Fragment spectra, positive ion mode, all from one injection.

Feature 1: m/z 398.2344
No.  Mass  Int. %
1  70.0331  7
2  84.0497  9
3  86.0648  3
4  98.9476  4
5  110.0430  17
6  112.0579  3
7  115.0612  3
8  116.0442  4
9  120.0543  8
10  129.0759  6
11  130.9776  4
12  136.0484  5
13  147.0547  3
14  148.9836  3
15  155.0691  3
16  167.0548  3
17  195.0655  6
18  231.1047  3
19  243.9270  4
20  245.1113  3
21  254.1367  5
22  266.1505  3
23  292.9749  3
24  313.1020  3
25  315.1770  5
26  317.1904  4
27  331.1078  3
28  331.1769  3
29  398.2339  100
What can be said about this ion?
Best ion formula, uncertain: C24H32NO4+. This scan alone may not settle the call. RT = 4.5 min

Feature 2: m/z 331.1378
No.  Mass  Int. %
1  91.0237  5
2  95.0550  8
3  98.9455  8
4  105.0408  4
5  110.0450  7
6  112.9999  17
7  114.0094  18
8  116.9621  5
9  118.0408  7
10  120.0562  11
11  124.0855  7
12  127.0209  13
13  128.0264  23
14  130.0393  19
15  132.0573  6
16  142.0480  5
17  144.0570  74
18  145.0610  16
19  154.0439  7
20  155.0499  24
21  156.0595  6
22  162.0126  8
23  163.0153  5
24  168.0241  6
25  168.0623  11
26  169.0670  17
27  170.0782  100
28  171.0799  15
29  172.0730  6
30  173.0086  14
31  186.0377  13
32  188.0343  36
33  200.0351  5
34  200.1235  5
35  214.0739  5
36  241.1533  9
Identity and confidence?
By mass alone: 173.0086 C6H5O6+, 130.0393 C7H4N3+. No formula scored well. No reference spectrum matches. RT = 4.6 min

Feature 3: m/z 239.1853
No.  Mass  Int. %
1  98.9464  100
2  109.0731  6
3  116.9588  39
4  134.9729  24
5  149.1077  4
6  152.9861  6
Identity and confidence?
Reads as inorganic or metal-containing ion. (p = 0.80). RT = 4.8 min

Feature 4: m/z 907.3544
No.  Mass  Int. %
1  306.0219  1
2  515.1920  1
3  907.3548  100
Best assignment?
Best ion formula, uncertain: C42H60NaO20+. This scan alone may not settle the call. (p = 0.70). RT = 6.6 min.
Annotated peaks: 306.0219 C10H10O11+• | 907.3548 C42H60NaO20+ (precursor)

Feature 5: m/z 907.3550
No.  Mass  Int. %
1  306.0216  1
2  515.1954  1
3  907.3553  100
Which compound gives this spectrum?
Best ion formula, uncertain: C42H60NaO20+. This scan alone may not settle the call. (p = 0.68). RT = 6.6 min.
Annotated peaks: 306.0216 C10H10O11+• | 907.3553 C42H60NaO20+ (precursor)

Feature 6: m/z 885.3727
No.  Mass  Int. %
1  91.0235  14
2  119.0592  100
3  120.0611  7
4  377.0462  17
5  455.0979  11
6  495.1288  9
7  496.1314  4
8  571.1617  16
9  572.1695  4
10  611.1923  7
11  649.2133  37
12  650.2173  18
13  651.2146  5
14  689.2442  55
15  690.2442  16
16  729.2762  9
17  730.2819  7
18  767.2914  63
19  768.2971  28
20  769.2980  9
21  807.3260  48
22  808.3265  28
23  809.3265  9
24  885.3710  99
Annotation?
Best ion formula, uncertain: C42H61O20+. This ion alone may not settle the call. RT = 6.6 min

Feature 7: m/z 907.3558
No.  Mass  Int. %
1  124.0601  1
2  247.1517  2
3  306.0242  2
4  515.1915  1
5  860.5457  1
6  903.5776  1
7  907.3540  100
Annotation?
Best ion formula, uncertain: C42H60NaO20+. This scan alone may not settle the call. RT = 6.7 min

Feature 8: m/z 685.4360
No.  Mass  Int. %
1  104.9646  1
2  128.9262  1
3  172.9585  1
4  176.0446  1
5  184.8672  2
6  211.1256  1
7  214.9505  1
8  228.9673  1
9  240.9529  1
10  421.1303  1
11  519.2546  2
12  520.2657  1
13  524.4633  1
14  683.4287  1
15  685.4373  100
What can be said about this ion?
Best ion formula, uncertain: C42H63NaO4P+. This ion alone may not settle the call. RT = 6.9 min

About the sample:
Source: Paenibacillus
Instrument: impact HD
Preparation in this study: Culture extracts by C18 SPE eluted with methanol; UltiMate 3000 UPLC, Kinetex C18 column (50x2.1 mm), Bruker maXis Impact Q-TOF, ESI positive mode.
Run details: medium: Nutrient Broth; material: bacterial culture extract; time: 48 h
Study: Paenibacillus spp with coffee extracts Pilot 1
Keywords: Paenibacillus, Coffee
Accession: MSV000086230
